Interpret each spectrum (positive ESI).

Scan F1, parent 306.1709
207.0920 100 C14H11N2+ loss of C4H9N3
208.0954 17
235.0979 14 C14H11N4+ loss of C4H9N
180.0810 7 C13H10N+ loss of C5H10N4
206.0842 6
84.0809 5 C5H10N+
306.1713 4 C18H20N5+ (precursor)
190.0655 3
236.1015 2
192.0685 1
209.0992 1
196.0762 1
Result: Likely formula C18H19N5 ([M+H]+, ion C18H20N5+). Likely class: Benzene and substituted derivatives. Estimated probability 0.76. Observed at 270 s.
Chance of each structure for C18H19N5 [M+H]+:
- C=CCN(C)Cc1ccc(-c2ccccc2-c2nn[nH]n2)cc1 (in silico) (0.06)
- CC(C)C=NCc1ccc(-c2ccccc2-c2nn[nH]n2)cc1 (0.05)
- none of these (0.89)

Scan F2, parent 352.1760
235.0979 100 C14H11N4+ loss of C5H11NO2
207.0921 99 C14H11N2+ loss of C5H11N3O2
180.0811 22 C13H10N+ loss of C6H12N4O2
190.0655 19 C14H8N+ loss of C5H14N4O2
208.0955 16
236.1016 14
206.0843 10 C14H10N2+•
178.0778 5
153.0699 4 C12H9+ loss of C7H13N5O2
181.0845 3
306.1715 3
352.1754 3 C19H22N5O2+ (precursor)
191.0692 3
192.0685 2
205.0765 2
195.0923 1
140.0498 1
95.0856 1
163.0539 1
Result: [M+H]+ of C19H21N5O2; best candidate, uncertain: CC(C)C(NCc1ccc(-c2ccccc2-c2nn[nH]n2)cc1)C(=O)O. Estimated probability 0.60. Observed at 270 s.
Chance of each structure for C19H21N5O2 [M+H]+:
- CC(C)C(NCc1ccc(-c2ccccc2-c2nn[nH]n2)cc1)C(=O)O (0.60)
- none of these (0.40)

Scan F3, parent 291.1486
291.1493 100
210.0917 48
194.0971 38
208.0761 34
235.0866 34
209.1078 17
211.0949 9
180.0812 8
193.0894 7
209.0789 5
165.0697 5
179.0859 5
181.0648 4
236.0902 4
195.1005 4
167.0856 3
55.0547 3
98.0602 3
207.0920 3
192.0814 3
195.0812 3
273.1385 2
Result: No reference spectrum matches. Ranked ion formulas (unconfirmed): C19H19N2O+ 0.74. If right, neutral C19H18N2O, [M+H]+. Assuming C19H19N2O+: main product ions: 273.1385 C19H17N2+, 235.0866 C15H11N2O+, 210.0917 C14H12NO+, 209.1078 C14H13N2+, 208.0761 C14H10NO+, 207.0920 C14H11N2+, 195.0812 C14H11O+, 194.0971 C14H12N+, 192.0814 C14H10N+, 181.0648 C13H9O+, 180.0812 C13H10N+, 179.0859 C14H11+, 167.0856 C13H11+, 165.0697 C13H9+, 98.0602 C5H8NO+, 55.0547 C4H7+. Neutral losses: C4H8 to 235.0866. Observed at 271 s.

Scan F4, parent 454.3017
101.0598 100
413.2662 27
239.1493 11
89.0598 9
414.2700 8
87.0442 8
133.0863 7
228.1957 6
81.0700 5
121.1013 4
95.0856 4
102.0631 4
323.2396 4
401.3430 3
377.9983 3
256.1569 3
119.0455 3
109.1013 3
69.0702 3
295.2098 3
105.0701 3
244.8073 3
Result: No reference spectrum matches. Ranked ion formulas (unconfirmed): C21H44NO9+ 0.27. By mass alone: 133.0863 C6H13O3+, 101.0598 C5H9O2+, 89.0598 C4H9O2+, 87.0442 C4H7O2+. Observed at 285 s.

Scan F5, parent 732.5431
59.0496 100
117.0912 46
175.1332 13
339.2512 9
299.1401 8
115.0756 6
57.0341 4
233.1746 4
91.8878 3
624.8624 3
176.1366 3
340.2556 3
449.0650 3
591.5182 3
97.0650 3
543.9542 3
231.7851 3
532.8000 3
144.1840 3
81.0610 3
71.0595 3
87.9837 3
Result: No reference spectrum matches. Formula: undetermined. By mass alone: 117.0912 C6H13O2+, 115.0756 C6H11O2+, 59.0496 C3H7O+. Observed at 299 s.

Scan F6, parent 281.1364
281.1361 100 C13H22NaO5+ (precursor)
82.9449 6
83.0856 6 C6H11+ loss of C7H11NaO5
234.9614 5
69.0702 5 C5H9+
225.1026 5
81.0700 4 C6H9+
95.0857 4 C7H11+ loss of C6H11NaO5
119.0856 4 C9H11+ loss of C4H11NaO5
111.1169 4 C8H15+ loss of C5H7NaO5
239.1170 4
90.9767 4
109.1015 4 C8H13+ loss of C5H9NaO5
57.0704 4 C4H9+
195.1380 3 C12H19O2+ loss of CH3NaO3
216.9511 3
123.1169 3 C9H15+ loss of C4H7NaO5
67.0546 3 C5H7+
209.0792 3 C9H14NaO4+ loss of C4H8O
240.2684 3
147.1171 3 C11H15+ loss of C2H7NaO5
146.0597 3
Result: Best ion formula, uncertain: C13H22NaO5+. This ion alone may not settle the call. Estimated probability 0.72. Observed at 312 s.

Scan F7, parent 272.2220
90.0550 100 C3H8NO2+ loss of C12H22O
90.9767 23
95.0856 9 C7H11+ loss of C8H19NO3
109.1014 6 C8H13+ loss of C7H17NO3
57.0704 6 C4H9+
71.0858 5 C5H11+
91.8879 4
228.1954 4
83.0857 3
272.2218 3 C15H30NO3+ (precursor)
204.9576 3
91.0583 3
178.8278 2
84.9597 2
259.8944 2
122.1147 2
253.9612 2
111.0807 2
85.1012 2
113.8781 2
108.9643 2
74.9614 2
Result: A weak lead: FA 12:0 amide of alanine, C15H29NO3, [M+H]+. Estimated probability 0.68. Observed at 317 s.

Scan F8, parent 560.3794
103.0391 100 C4H7O3+
87.0442 61 C4H7O2+
131.0707 37 C6H11O3+
71.0859 23 C5H11+
175.0969 18 C8H15O4+
121.0650 18 C8H9O+
89.0597 18 C4H9O2+
85.1013 16 C6H13+
165.0912 13 C10H13O2+
291.2320 12 C19H31O2+
147.0654 12 C6H11O4+
285.1702 11 C15H25O5+
57.0705 9 C4H9+
133.0866 9 C6H13O3+
147.0811 9 C10H11O+
247.2064 8 C17H27O+
209.1182 7 C12H17O3+
235.1186 7 C10H19O6+
417.2115 6 C20H33O9+ loss of C9H21N
179.1074 6 C11H15O2+
191.0924 6 C8H15O5+
91.8904 6
Result: Tentatively CCCCCCCCCc1ccc(OCCOCCOCCOCCOCCOCCOCC(=O)O)cc1 or a related isomer (C29H50O9, [M+NH4]+). Estimated probability 0.52. Observed at 351 s.
Chance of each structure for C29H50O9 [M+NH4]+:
- CCCCCCCCCc1ccc(OCCOCCOCCOCCOCCOCCOCC(=O)O)cc1 (0.36)
- CCC(C)CCC(CC)c1ccc(OCCOCCOCCOCCOCCOCCOCC(=O)O)cc1 (0.08)
- none of these (0.56)

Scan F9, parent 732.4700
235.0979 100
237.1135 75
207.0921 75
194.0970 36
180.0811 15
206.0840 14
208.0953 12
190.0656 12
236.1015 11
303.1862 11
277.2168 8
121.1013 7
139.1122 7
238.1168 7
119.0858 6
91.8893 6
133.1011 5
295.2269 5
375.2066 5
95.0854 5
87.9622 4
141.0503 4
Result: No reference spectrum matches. Formula: undetermined. By mass alone: 139.1122 C9H15O+, 133.1011 C10H13+, 121.1013 C9H13+, 119.0858 C9H11+, 95.0854 C7H11+. Observed at 385 s.

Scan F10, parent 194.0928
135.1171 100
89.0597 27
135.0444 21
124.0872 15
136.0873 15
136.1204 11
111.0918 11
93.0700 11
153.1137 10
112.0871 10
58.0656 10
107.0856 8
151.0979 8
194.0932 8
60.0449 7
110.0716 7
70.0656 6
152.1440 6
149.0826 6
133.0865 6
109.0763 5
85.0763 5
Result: Best ion formula, uncertain: C9H12N3O2+. This spectrum alone may not be enough to confirm it. Observed at 431 s.

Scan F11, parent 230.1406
188.1061 100 C10H12N4+•
147.0668 52 C7H7N4+ loss of C5H9N
230.1400 44 C12H16N5+ (precursor)
149.0824 37 C7H9N4+ loss of C5H7N
187.0979 24 C10H11N4+ loss of C2H5N
190.1091 23
188.0935 20 C9H10N5+ loss of C3H6
189.1097 18
106.0402 17 C5H4N3+ loss of C7H12N2
148.0872 16 C8H10N3+ loss of C4H6N2
212.1644 13
147.0796 13 C8H9N3+•
81.0449 12 C4H5N2+ loss of C8H11N3
122.0715 11 C6H8N3+ loss of C6H8N2
106.0525 10 C6H6N2+•
163.0982 10 C8H11N4+ loss of C4H5N
161.0824 10 C8H9N4+ loss of C4H7N
150.1027 10 C8H12N3+ loss of C4H4N2
67.0294 10 C3H3N2+ loss of C9H13N3
148.0699 9
56.0500 9 C3H6N+ loss of C9H10N4
146.0714 9 C8H8N3+ loss of C4H8N2
Result: Best ion formula, uncertain: C12H16N5+. This spectrum alone may not be enough to confirm it. Estimated probability 0.68. Observed at 486 s.

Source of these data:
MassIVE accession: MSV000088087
